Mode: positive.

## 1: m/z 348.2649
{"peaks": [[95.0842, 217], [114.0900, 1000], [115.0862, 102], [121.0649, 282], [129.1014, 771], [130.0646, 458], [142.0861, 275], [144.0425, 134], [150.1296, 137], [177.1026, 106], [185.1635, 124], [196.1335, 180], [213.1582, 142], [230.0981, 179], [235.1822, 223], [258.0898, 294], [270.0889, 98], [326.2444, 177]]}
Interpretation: Low-mass fragments fit 115.0862 C5H11N2O+. RT 438 s.

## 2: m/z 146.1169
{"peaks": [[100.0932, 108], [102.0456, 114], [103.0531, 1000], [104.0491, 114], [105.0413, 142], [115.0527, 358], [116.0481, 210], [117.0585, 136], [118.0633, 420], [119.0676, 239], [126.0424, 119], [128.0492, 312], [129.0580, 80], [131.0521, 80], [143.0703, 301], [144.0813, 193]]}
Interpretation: Best ion formula, uncertain: C7H16NO2+. Some main peaks are unassigned, so the spectrum may be mixed. RT 441 s.

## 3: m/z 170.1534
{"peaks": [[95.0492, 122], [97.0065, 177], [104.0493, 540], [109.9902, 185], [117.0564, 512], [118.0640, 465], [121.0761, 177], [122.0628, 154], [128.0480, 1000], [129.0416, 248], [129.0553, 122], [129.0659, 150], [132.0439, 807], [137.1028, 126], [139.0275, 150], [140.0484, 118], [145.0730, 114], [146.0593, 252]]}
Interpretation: Best ion formula, uncertain: C10H20NO+. Some main peaks are unassigned, so the spectrum may be mixed. RT 443 s.

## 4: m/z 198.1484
{"peaks": [[95.0844, 130, "C7H11+"], [98.0585, 1000, "C5H8NO+"], [99.0622, 87], [100.0751, 289, "C5H10NO+"], [106.0747, 81], [107.0482, 125, "C7H7O+"], [107.0594, 78], [108.0665, 211], [109.0741, 79], [114.0375, 90], [121.0710, 87], [124.1116, 495, "C8H14N+"], [141.1380, 136], [153.0648, 198], [154.0732, 729], [155.0784, 119], [169.1341, 257], [180.1009, 86]]}
Interpretation: Best ion formula, uncertain: C11H20NO2+. RT 445 s.

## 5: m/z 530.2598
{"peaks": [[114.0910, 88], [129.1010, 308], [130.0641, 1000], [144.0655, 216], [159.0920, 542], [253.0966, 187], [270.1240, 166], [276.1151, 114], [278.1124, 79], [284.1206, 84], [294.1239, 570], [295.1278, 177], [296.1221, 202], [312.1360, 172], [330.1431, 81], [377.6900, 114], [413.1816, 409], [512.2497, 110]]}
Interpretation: Losses from the precursor: H2O to 512.2497. Formula candidates: C31H36N3O5+ (93% of fragment height). RT 448 s.

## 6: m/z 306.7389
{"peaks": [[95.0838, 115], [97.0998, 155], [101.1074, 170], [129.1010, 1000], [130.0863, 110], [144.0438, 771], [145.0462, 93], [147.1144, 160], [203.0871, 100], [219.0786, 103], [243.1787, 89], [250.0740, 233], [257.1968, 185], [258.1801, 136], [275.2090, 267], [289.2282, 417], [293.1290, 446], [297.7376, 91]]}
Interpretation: Low-mass fragments fit 101.1074 C5H13N2+, 97.0998 C7H13+. RT 455 s.

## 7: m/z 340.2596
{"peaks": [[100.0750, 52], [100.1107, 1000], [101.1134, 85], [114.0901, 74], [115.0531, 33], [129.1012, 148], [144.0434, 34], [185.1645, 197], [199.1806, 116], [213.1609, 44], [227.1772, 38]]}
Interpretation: Low-mass fragments fit 100.1107 C6H14N+. Formula candidates: C23H34NO+ (56% of fragment height). RT 458 s.

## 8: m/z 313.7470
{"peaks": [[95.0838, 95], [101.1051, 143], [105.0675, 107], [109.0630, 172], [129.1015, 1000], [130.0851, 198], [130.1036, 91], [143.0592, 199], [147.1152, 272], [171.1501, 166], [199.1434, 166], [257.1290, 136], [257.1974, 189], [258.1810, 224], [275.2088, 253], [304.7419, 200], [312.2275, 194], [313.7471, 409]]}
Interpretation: Low-mass fragments fit 101.1051 C5H13N2+. RT 465 s.

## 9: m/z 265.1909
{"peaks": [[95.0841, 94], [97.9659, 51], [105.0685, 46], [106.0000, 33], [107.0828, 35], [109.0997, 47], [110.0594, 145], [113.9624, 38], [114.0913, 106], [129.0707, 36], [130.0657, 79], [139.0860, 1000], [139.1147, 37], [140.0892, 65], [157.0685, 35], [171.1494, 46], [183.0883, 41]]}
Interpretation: Formula candidates: C15H25N2O2+ (60% of fragment height). RT 465 s.

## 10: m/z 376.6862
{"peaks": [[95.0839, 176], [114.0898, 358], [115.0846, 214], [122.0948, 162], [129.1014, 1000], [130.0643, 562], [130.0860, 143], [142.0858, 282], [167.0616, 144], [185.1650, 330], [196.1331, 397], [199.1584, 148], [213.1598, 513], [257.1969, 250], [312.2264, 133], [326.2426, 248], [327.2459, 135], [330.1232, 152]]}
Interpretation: Low-mass fragments fit 115.0846 C5H11N2O+. RT 466 s.

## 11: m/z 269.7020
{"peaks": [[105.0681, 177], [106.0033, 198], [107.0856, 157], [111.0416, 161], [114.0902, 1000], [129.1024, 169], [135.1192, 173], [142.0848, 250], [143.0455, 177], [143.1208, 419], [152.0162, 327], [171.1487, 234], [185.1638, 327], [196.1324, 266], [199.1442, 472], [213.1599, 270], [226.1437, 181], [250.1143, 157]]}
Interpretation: Unassigned. RT 470 s.

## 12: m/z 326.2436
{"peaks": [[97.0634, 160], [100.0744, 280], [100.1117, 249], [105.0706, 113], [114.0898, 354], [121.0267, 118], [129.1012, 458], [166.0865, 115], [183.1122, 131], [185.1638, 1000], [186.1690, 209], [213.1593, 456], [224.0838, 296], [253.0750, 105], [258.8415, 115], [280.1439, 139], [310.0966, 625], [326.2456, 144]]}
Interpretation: Low-mass fragments fit 100.1117 C6H14N+. RT 480 s.

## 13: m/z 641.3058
{"peaks": [[116.0704, 527, "C5H10NO2+"], [129.1007, 312], [130.0640, 239, "C9H8N+"], [142.0853, 185, "C7H12NO2+"], [147.1124, 161, "C6H15N2O2+"], [159.0917, 506, "C10H11N2+"], [258.1828, 203, "C17H24NO+"], [275.2083, 1000], [285.1231, 285], [302.1523, 185, "C21H20NO+"], [303.2038, 191], [312.1354, 151], [313.1738, 218], [340.1658, 255], [370.2398, 194], [397.6840, 379], [398.1934, 176], [556.3124, 176]]}
Interpretation: Ion C35H41N6O6+, likely [M+H]+ of C35H40N6O6; structure open. A better scan would help confirm this. RT 493 s.

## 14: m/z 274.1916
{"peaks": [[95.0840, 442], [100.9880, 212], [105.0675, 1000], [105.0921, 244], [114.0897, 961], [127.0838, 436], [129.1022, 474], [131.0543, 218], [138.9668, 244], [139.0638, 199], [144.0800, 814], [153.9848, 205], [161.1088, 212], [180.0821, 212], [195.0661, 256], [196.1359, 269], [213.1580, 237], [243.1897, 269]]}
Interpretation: Formula candidates: C16H24N3O+ (41% of fragment height). RT 501 s.

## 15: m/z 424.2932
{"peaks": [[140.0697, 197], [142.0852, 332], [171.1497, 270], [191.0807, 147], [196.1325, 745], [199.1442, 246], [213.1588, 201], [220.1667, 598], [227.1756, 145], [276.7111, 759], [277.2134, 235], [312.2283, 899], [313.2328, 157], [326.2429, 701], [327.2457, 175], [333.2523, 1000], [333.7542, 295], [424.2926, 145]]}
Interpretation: Unassigned. RT 503 s.

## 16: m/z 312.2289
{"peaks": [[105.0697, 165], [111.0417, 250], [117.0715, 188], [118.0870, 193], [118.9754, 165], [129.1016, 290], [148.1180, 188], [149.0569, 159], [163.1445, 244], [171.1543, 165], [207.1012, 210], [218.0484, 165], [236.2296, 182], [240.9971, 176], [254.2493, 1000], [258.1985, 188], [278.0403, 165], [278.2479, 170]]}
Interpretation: Losses from the precursor: 3 H2O to 258.1985. Low-mass fragments fit 118.0870 C5H12NO2+. RT 507 s.

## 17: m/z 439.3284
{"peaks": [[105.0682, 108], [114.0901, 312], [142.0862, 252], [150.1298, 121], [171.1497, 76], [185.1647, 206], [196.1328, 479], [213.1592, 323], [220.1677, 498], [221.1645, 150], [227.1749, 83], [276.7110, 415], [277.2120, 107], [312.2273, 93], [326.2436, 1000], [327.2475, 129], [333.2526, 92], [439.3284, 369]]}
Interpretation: Formula candidates: C28H43N2O2+ (82% of fragment height). RT 513 s.

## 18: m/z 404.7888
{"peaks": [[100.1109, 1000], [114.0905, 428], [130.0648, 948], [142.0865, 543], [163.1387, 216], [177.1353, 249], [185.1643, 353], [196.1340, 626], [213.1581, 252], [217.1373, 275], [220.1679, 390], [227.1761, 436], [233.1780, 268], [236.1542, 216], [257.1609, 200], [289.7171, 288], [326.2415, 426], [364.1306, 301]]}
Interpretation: Low-mass fragments fit 100.1109 C6H14N+. RT 520 s.

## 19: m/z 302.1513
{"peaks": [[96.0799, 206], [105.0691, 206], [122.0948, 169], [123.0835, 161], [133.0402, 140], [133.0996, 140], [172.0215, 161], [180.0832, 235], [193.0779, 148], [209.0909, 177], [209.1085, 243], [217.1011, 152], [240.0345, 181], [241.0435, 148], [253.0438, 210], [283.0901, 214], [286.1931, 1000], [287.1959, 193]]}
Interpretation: No confident match or formula. RT 525 s.

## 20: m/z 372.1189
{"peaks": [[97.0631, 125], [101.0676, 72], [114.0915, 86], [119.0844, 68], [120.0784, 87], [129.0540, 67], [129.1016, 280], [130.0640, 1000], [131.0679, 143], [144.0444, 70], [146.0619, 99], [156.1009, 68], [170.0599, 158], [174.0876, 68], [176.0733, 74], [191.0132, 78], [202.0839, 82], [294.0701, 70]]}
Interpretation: Formula candidates: C15H22N3O6S+ (92% of fragment height). RT 525 s.

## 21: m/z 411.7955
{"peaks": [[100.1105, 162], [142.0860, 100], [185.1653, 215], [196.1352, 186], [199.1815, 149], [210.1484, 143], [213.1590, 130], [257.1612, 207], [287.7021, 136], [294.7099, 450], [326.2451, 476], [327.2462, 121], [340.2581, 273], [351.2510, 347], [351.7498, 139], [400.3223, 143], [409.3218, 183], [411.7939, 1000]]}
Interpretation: Low-mass fragments fit 100.1105 C6H14N+. RT 530 s.

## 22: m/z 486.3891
{"peaks": [[98.0949, 139, "C6H12N+"], [100.1105, 310, "C6H14N+"], [114.0895, 267, "C6H12NO+"], [129.1021, 560], [130.0864, 581, "C6H12NO2+"], [142.0846, 329, "C7H12NO2+"], [147.1127, 1000, "C6H15N2O2+"], [160.0183, 128], [220.1687, 147, "C14H22NO+"], [276.7114, 256], [283.7189, 145], [312.2896, 487, "C19H38NO2+"], [326.2453, 248, "C17H32N3O3+"], [327.2479, 152, "C19H35O4+"], [333.2535, 359], [340.2582, 156], [399.3284, 145], [486.3908, 767, "C26H52N3O5+ (precursor)"]]}
Interpretation: Ion C26H52N3O5+, likely [M+H]+ of C26H51N3O5; structure open. Likely class: Polypeptides. A better scan would help confirm this. RT 535 s.
Possible structures for C26H51N3O5 [M+H]+ (probability): CCCCCCCCCCCC(O)CC(=O)NC(C(=O)NC(CCCCN)C(=O)O)C(C)CC (in silico), p=0.08; CCCCCCCCCCCC(O)CC(=O)NC(CC(C)C)C(=O)NC(CCCCN)C(=O)O (in silico), p=0.03; none of these, p=0.89

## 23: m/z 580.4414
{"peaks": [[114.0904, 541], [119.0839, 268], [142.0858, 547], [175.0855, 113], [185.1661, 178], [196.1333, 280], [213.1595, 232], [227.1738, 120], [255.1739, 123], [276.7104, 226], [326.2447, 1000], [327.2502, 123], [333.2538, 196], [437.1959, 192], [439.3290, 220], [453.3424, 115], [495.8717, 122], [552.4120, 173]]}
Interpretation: Losses from the precursor: C2H4 to 552.4120. RT 547 s.

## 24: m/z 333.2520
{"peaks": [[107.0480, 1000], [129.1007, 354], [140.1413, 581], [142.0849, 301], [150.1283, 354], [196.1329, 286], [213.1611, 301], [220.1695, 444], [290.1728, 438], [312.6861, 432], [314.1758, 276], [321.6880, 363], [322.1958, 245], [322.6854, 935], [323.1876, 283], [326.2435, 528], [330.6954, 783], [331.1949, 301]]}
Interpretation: Low-mass fragments fit 150.1283 C10H16N+, 140.1413 C9H18N+. RT 549 s.

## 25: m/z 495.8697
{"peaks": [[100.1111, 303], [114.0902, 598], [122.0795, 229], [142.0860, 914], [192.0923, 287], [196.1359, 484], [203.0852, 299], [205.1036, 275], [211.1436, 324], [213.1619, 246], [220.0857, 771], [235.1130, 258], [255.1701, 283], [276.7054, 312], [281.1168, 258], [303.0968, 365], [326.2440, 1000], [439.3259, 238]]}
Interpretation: Low-mass fragments fit 122.0795 C4H12NO3+, 100.1111 C6H14N+. RT 583 s.

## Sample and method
Organism or sample type: Photorhabdus or Xenorhabdus
Instrument: impact
Preparation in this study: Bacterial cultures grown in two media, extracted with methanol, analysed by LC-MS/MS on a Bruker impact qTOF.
This injection: method: Bruker impact qTOF LC-MS/MS; extract: methanol; material: bacterial culture extract
Dataset: PhotoXeno Thai screen
Keywords: Thailand, Bacteria, Xenorhabdus, Photorhabdus
MassIVE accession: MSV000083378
